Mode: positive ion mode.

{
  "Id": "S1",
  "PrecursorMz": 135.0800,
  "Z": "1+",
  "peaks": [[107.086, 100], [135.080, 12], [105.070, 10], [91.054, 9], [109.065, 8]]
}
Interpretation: Ion C9H11O+, likely [M+H]+ of C9H10O; structure open. Confidence 0.88. tR 290 s.
Structure candidates for C9H10O [M+H]+, most likely first: 3,4-Dimethylbenzaldehyde, Cc1ccc(C=O)cc1C (0.15); 2,4-Dimethylbenzaldehyde, Cc1ccc(C=O)c(C)c1 (0.07); 3,5-Dimethylbenzaldehyde, Cc1cc(C)cc(C=O)c1 (0.04); none of these (0.74)
Assigned peaks: 91.054: C7H7+ (C2H4O lost); 105.070: C8H9+ (CH2O lost); 107.086: C8H11+ (CO lost); 109.065: C7H9O+ (C2H2 lost); 135.080: C9H11O+ precursor

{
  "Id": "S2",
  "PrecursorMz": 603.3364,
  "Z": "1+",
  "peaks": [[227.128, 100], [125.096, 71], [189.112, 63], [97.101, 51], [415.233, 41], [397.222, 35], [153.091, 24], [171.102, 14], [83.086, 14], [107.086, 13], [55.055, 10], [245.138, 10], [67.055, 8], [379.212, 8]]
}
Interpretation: Best ion formula, uncertain: C30H51O12+. tR 291 s.
Assigned peaks: 55.055: C4H7+; 67.055: C5H7+; 83.086: C6H11+; 97.101: C7H13+; 107.086: C8H11+; 153.091: C9H13O2+; 171.102: C9H15O3+; 189.112: C9H17O4+; 227.128: C12H19O4+; 245.138: C12H21O5+; 379.212: C21H31O6+; 397.222: C21H33O7+; 415.233: C21H35O8+

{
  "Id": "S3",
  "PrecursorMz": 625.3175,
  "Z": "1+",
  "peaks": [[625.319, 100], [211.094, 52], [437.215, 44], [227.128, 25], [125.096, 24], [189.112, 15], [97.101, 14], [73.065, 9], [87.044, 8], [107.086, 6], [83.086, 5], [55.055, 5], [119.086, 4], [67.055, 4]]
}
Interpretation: Best ion formula, uncertain: C30H50NaO12+. tR 291 s.
Assigned peaks: 55.055: C4H7+; 67.055: C5H7+; 73.065: C4H9O+; 83.086: C6H11+; 87.044: C4H7O2+; 97.101: C7H13+; 107.086: C8H11+; 119.086: C9H11+; 189.112: C9H17O4+; 211.094: C9H16NaO4+; 227.128: C12H19O4+; 437.215: C21H34NaO8+; 625.319: C30H50NaO12+ precursor

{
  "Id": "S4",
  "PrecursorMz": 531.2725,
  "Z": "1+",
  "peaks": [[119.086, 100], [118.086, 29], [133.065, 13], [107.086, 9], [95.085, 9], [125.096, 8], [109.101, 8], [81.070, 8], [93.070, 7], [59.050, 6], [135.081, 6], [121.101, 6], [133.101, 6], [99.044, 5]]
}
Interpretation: Candidate ion formulas, none certain: C25H43N2O8S+ (100% of fragment height). Low-mass fragments fit 135.081 C9H11O+, 119.086 C9H11+, 118.086 C5H12NO2+, 109.101 C8H13+, 107.086 C8H11+, 99.044 C5H7O2+, 95.085 C7H11+, 93.070 C7H9+, 81.070 C6H9+, 59.050 C3H7O+. tR 292 s.

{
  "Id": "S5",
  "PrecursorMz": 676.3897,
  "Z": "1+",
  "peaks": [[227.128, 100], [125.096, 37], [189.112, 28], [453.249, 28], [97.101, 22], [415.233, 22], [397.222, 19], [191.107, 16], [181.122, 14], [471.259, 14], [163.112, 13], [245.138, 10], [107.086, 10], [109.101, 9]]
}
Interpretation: Ion C33H58NO13+, likely [M+NH4]+ of C33H54O13; structure open. A better scan would help confirm this. Confidence 0.72. tR 293 s.
Assigned peaks: 97.101: C7H13+; 107.086: C8H11+; 109.101: C8H13+; 163.112: C11H15O+; 181.122: C11H17O2+; 189.112: C9H17O4+; 191.107: C12H15O2+; 227.128: C12H19O4+; 245.138: C12H21O5+; 397.222: C21H33O7+; 415.233: C21H35O8+; 453.249: C24H37O8+; 471.259: C24H39O9+

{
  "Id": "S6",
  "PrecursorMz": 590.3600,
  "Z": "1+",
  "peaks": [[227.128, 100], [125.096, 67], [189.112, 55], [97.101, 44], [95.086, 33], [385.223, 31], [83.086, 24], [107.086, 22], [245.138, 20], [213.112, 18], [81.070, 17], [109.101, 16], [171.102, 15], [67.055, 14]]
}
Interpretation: Low-mass fragments fit 171.102 C9H15O3+, 109.101 C8H13+, 107.086 C8H11+, 97.101 C7H13+, 95.086 C7H11+, 83.086 C6H11+, 81.070 C6H9+, 67.055 C5H7+. tR 294 s.

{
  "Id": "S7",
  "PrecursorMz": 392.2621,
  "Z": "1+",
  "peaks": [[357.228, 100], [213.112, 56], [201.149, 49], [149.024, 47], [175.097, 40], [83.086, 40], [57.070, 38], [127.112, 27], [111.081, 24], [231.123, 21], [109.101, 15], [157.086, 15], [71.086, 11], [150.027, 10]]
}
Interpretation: Best ion formula, uncertain: C19H38NO7+. tR 295 s.
Assigned peaks: 57.070: C4H9+; 71.086: C5H11+; 83.086: C6H11+; 109.101: C8H13+; 111.081: C7H11O+; 127.112: C8H15O+; 149.024: C8H5O3+; 157.086: C8H13O3+; 175.097: C8H15O4+; 201.149: C11H21O3+; 213.112: C11H17O4+; 231.123: C11H19O5+; 357.228: C19H33O6+ (H2O + NH3 lost)

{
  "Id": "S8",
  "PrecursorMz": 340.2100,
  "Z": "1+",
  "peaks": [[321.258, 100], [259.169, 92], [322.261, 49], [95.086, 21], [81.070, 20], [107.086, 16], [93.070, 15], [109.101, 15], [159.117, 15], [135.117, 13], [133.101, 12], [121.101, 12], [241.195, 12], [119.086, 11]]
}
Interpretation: Ion C18H30NO5+, likely [M+NH4]+ of C18H26O5; structure open. Confidence 0.96. tR 295 s.
Assigned peaks: 81.070: C6H9+; 93.070: C7H9+; 95.086: C7H11+; 107.086: C8H11+; 109.101: C8H13+; 119.086: C9H11+; 135.117: C10H15+; 159.117: C12H15+; 259.169: C17H23O2+ (CH7NO3 lost)

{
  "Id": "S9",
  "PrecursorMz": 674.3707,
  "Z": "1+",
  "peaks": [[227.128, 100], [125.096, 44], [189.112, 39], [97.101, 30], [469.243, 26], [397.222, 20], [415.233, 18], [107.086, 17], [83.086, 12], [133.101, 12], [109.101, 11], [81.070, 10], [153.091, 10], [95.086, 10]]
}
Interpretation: Candidate ion formulas, none certain: C31H57NNaO13+ (100% of fragment height). Low-mass fragments fit 109.101 C8H13+, 107.086 C8H11+, 97.101 C7H13+, 95.086 C7H11+, 83.086 C6H11+, 81.070 C6H9+. tR 296 s.

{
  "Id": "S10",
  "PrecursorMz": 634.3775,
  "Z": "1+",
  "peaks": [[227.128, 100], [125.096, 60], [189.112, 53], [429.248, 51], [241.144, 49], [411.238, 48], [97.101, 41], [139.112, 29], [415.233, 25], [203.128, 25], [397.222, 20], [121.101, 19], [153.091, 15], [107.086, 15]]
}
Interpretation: Best ion formula, uncertain: C31H56NO12+. tR 297 s.
Assigned peaks: 97.101: C7H13+; 107.086: C8H11+; 139.112: C9H15O+; 153.091: C9H13O2+; 189.112: C9H17O4+; 203.128: C10H19O4+; 227.128: C12H19O4+; 241.144: C13H21O4+; 397.222: C21H33O7+; 411.238: C22H35O7+; 415.233: C21H35O8+; 429.248: C22H37O8+

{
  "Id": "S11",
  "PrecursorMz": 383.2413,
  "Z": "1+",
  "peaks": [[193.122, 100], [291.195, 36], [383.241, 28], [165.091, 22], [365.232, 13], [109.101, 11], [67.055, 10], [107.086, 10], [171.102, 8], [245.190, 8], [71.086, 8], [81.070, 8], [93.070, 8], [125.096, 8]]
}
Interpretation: Ion C21H35O6+, likely [M+H]+ of C21H34O6; structure open. A better scan would help confirm this. Confidence 0.70. tR 297 s.
Assigned peaks: 67.055: C5H7+; 71.086: C5H11+; 81.070: C6H9+; 93.070: C7H9+; 107.086: C8H11+; 109.101: C8H13+; 165.091: C10H13O2+; 171.102: C9H15O3+; 193.122: C12H17O2+; 245.190: C17H25O+; 291.195: C18H27O3+ (C3H8O3 lost); 365.232: C21H33O5+ (H2O lost); 383.241: C21H35O6+ precursor

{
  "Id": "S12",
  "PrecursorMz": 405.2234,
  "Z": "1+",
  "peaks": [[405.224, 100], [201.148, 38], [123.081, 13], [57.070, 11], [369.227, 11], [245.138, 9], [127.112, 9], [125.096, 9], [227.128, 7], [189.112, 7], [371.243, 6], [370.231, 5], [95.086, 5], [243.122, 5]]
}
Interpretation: Best ion formula, uncertain: C21H34NaO6+. This ion alone may not settle the call. Confidence 0.65. tR 298 s.
Assigned peaks: 57.070: C4H9+; 95.086: C7H11+; 123.081: C8H11O+; 127.112: C8H15O+; 189.112: C9H17O4+; 201.148: C11H21O3+; 227.128: C12H19O4+; 243.122: C12H19O5+; 245.138: C12H21O5+; 369.227: C20H33O6+ (CHNa lost); 405.224: C21H34NaO6+ precursor

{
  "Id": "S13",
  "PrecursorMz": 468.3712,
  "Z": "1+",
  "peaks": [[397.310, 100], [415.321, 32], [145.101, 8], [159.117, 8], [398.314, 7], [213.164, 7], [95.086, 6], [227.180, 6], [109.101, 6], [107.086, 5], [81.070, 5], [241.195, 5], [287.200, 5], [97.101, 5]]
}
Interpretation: [M+NH4]+ of C27H46O5, probably trihydroxycholestanoic acid, CC(CCCC(C)C1CCC2C3C(O)CC4CC(O)CCC4(C)C3CC(O)C12C)C(=O)O. Confidence 0.77. tR 300 s.
Structure candidates for C27H46O5 [M+NH4]+, most likely first: trihydroxycholestanoic acid, CC(CCCC(C)C1CCC2C3C(O)CC4CC(O)CCC4(C)C3CC(O)C12C)C(=O)O (0.77); CC(CCCC(C)C1CC(O)C2C3C(O)CC4CC(O)CCC4(C)C3CCC12C)C(=O)O (0.03); none of these (0.20)
Assigned peaks: 81.070: C6H9+; 95.086: C7H11+; 97.101: C7H13+; 107.086: C8H11+; 109.101: C8H13+; 145.101: C11H13+; 159.117: C12H15+; 213.164: C16H21+; 227.180: C17H23+; 241.195: C18H25+; 397.310: C27H41O2+ (H9NO3 lost); 415.321: C27H43O3+ (2 H2O + NH3 lost)

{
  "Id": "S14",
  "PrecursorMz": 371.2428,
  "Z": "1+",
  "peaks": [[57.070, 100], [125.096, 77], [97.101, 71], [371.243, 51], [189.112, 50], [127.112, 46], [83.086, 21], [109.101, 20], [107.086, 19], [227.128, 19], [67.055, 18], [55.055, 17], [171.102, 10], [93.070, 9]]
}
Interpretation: Best ion formula, uncertain: C20H35O6+. Confidence 0.88. tR 300 s.
Assigned peaks: 55.055: C4H7+; 57.070: C4H9+; 67.055: C5H7+; 83.086: C6H11+; 93.070: C7H9+; 97.101: C7H13+; 107.086: C8H11+; 109.101: C8H13+; 127.112: C8H15O+; 171.102: C9H15O3+; 189.112: C9H17O4+; 227.128: C12H19O4+; 371.243: C20H35O6+ precursor

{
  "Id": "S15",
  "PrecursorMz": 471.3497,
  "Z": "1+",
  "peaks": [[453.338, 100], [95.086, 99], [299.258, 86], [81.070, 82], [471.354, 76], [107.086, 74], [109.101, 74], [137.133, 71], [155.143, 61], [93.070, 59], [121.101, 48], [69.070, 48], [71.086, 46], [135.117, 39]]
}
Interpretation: Candidate ion formulas, none certain: C27H51O4S+ (100% of fragment height). Assuming C27H51O4S+: fragments: 453.338 C27H49O3S+, 299.258 C18H35O3+, 155.143 C10H19O+, 137.133 C10H17+, 135.117 C10H15+, 109.101 C8H13+, 107.086 C8H11+, 95.086 C7H11+, 93.070 C7H9+, 81.070 C6H9+, 71.086 C5H11+, 69.070 C5H9+. tR 301 s.

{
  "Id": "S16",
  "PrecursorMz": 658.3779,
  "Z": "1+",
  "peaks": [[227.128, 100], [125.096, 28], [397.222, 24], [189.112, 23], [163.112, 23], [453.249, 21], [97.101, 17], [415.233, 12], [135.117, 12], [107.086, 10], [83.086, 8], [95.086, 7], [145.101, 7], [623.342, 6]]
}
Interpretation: Candidate ion formulas, none certain: C33H56NO12+ (100% of fragment height). Low-mass fragments fit 163.112 C11H15O+, 145.101 C11H13+, 135.117 C10H15+, 107.086 C8H11+, 97.101 C7H13+, 95.086 C7H11+, 83.086 C6H11+. tR 302 s.

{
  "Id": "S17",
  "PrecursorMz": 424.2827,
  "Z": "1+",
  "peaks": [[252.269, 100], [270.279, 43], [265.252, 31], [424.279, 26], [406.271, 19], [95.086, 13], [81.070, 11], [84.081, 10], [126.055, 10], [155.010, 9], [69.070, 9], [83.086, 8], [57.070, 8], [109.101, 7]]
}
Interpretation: Tentatively the lipid LPE O-15:1 (C20H42NO6P, [M+H]+). Confidence 0.69. tR 302 s.
Assigned peaks: 57.070: C4H9+; 69.070: C5H9+; 81.070: C6H9+; 83.086: C6H11+; 84.081: C5H10N+; 95.086: C7H11+; 109.101: C8H13+; 126.055: C6H8NO2+; 155.010: C3H8O5P+; 252.269: C17H34N+; 265.252: C18H33O+; 270.279: C17H36NO+; 406.271: C20H41NO5P+ (H2O lost); 424.279: C20H43NO6P+ precursor

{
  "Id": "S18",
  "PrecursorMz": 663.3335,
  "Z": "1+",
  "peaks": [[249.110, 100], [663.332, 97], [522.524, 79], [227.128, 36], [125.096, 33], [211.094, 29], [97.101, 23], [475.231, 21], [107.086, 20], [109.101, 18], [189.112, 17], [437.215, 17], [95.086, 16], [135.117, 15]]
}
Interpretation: Low-mass fragments fit 135.117 C10H15+, 109.101 C8H13+, 107.086 C8H11+, 97.101 C7H13+, 95.086 C7H11+. tR 302 s.

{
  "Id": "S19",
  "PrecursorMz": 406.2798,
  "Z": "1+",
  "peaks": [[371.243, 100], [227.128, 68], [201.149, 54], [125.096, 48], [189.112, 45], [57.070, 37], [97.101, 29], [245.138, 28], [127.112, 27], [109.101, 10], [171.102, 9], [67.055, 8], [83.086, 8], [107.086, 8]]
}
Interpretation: Best ion formula, uncertain: C20H40NO7+. tR 302 s.
Assigned peaks: 57.070: C4H9+; 67.055: C5H7+; 83.086: C6H11+; 97.101: C7H13+; 107.086: C8H11+; 109.101: C8H13+; 127.112: C8H15O+; 171.102: C9H15O3+; 189.112: C9H17O4+; 201.149: C11H21O3+; 245.138: C12H21O5+; 371.243: C20H35O6+ (H2O + NH3 lost)

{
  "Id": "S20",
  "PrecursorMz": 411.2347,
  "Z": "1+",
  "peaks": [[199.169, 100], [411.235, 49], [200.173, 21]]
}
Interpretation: Best ion formula, uncertain: C20H36NaO7+. tR 303 s.
Assigned peaks: 199.169: C12H23O2+; 411.235: C20H36NaO7+ precursor

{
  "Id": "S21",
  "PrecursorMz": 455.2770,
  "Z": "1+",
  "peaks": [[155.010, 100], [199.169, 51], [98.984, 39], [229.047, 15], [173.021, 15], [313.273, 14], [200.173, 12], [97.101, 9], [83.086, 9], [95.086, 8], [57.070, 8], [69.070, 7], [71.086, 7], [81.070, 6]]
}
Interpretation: Tentatively the lipid LPG O-15:1 (C21H43O8P, [M+H]+). Confidence 0.62. tR 303 s.
Assigned peaks: 57.070: C4H9+; 69.070: C5H9+; 71.086: C5H11+; 81.070: C6H9+; 83.086: C6H11+; 95.086: C7H11+; 97.101: C7H13+; 98.984: H4O4P+; 155.010: C3H8O5P+; 173.021: C3H10O6P+; 199.169: C12H23O2+; 229.047: C6H14O7P+; 313.273: C19H37O3+

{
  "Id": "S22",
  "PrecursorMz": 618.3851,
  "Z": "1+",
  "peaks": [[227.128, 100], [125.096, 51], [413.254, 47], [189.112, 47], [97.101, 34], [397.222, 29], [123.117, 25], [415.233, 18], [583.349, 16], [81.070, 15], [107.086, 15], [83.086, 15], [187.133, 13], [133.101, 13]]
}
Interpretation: Best ion formula, uncertain: C31H56NO11+. tR 303 s.
Assigned peaks: 81.070: C6H9+; 83.086: C6H11+; 97.101: C7H13+; 107.086: C8H11+; 123.117: C9H15+; 187.133: C10H19O3+; 189.112: C9H17O4+; 227.128: C12H19O4+; 397.222: C21H33O7+; 413.254: C22H37O7+; 415.233: C21H35O8+; 583.349: C31H51O10+ (H2O + NH3 lost)

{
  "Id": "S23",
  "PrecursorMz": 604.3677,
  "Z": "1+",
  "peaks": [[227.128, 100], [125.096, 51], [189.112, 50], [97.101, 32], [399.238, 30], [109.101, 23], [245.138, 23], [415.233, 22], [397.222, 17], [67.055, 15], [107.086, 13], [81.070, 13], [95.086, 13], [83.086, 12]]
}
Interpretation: Best ion formula, uncertain: C30H54NO11+. tR 303 s.
Assigned peaks: 67.055: C5H7+; 81.070: C6H9+; 83.086: C6H11+; 95.086: C7H11+; 97.101: C7H13+; 107.086: C8H11+; 109.101: C8H13+; 189.112: C9H17O4+; 227.128: C12H19O4+; 245.138: C12H21O5+; 397.222: C21H33O7+; 399.238: C21H35O7+; 415.233: C21H35O8+

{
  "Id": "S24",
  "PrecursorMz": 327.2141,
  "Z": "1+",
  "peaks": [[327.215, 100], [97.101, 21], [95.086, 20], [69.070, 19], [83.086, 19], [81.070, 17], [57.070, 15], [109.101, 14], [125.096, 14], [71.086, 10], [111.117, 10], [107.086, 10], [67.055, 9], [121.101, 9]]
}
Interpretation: Best ion formula, uncertain: C16H32NaO5+. Confidence 0.78. tR 304 s.
Assigned peaks: 57.070: C4H9+; 67.055: C5H7+; 69.070: C5H9+; 71.086: C5H11+; 81.070: C6H9+; 83.086: C6H11+; 95.086: C7H11+; 97.101: C7H13+; 107.086: C8H11+; 109.101: C8H13+; 111.117: C8H15+; 327.215: C16H32NaO5+ precursor

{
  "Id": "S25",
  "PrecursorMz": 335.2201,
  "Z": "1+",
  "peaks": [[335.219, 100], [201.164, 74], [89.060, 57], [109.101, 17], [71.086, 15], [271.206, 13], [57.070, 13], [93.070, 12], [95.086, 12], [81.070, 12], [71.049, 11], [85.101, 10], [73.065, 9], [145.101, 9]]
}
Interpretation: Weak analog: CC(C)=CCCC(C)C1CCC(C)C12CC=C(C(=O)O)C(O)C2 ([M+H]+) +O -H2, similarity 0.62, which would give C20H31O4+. Candidate ion formulas, none certain: C20H31O4+ (96% of fragment height). Assuming C20H31O4+: peaks explained: 271.206 C19H27O+, 201.164 C15H21+, 145.101 C11H13+, 109.101 C8H13+, 95.086 C7H11+, 93.070 C7H9+, 85.101 C6H13+, 81.070 C6H9+, 73.065 C4H9O+, 71.086 C5H11+, 71.049 C4H7O+, 57.070 C4H9+. tR 305 s.

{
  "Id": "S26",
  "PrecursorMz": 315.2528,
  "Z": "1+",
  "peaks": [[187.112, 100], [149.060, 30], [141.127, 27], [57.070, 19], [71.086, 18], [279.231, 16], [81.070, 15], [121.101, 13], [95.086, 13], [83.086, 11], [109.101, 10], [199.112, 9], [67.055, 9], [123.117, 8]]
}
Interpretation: Ion C18H35O4+, likely [M+H]+ of C18H34O4; structure open. Confidence 0.97. tR 305 s.
Assigned peaks: 57.070: C4H9+; 67.055: C5H7+; 71.086: C5H11+; 81.070: C6H9+; 83.086: C6H11+; 95.086: C7H11+; 109.101: C8H13+; 123.117: C9H15+; 141.127: C9H17O+; 279.231: C18H31O2+ (2 H2O lost)

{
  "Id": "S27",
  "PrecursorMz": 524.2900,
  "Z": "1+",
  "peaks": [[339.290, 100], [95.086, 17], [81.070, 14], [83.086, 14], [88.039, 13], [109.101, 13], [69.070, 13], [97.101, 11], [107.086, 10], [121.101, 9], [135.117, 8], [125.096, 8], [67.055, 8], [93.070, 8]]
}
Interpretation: Low-mass fragments fit 135.117 C10H15+, 109.101 C8H13+, 107.086 C8H11+, 97.101 C7H13+, 95.086 C7H11+, 93.070 C7H9+, 88.039 C3H6NO2+, 83.086 C6H11+, 81.070 C6H9+, 69.070 C5H9+, 67.055 C5H7+. tR 306 s.

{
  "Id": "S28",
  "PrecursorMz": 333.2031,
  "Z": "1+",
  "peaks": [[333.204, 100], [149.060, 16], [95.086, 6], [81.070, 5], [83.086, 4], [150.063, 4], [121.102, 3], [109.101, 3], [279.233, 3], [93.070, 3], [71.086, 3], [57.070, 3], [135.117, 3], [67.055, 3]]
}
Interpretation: Ion C18H30NaO4+, likely [M+Na]+ of C18H30O4; structure open. A better scan would help confirm this. Confidence 0.87. tR 308 s.
Assigned peaks: 57.070: C4H9+; 67.055: C5H7+; 71.086: C5H11+; 81.070: C6H9+; 83.086: C6H11+; 93.070: C7H9+; 95.086: C7H11+; 109.101: C8H13+; 135.117: C10H15+; 149.060: C9H9O2+; 333.204: C18H30NaO4+ precursor

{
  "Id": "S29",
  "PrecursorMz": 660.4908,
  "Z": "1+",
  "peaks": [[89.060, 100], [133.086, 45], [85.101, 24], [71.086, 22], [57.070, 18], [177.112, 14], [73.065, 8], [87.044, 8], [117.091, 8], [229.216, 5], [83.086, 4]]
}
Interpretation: [M+NH4]+ of C32H66O12; a weak lead is CCCCCCCCCCOCCOCCOCCOCCOCCOCCOCCOCCOCCOCCOCCO or something close to it. Confidence 0.61. tR 309 s.
Structure candidates for C32H66O12 [M+NH4]+, most likely first: CCCCCCCCCCOCCOCCOCCOCCOCCOCCOCCOCCOCCOCCOCCO (0.61); none of these (0.39)
Assigned peaks: 57.070: C4H9+; 71.086: C5H11+; 73.065: C4H9O+; 83.086: C6H11+; 85.101: C6H13+; 87.044: C4H7O2+; 89.060: C4H9O2+; 117.091: C6H13O2+; 177.112: C8H17O4+; 229.216: C14H29O2+

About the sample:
Species: Homo sapiens
Acquired on: Q Exactive
Preparation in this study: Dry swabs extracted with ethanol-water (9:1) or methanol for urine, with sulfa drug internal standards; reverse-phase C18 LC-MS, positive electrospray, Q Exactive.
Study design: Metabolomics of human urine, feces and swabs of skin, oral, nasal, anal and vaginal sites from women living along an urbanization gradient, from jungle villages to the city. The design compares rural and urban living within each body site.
Clinical group: healthy
Material: nasal cavity
Method: C18 positive ESI, Q Exactive
Extract: ethanol-water (9:1)
Study: Amerindians UrbanizationGradient
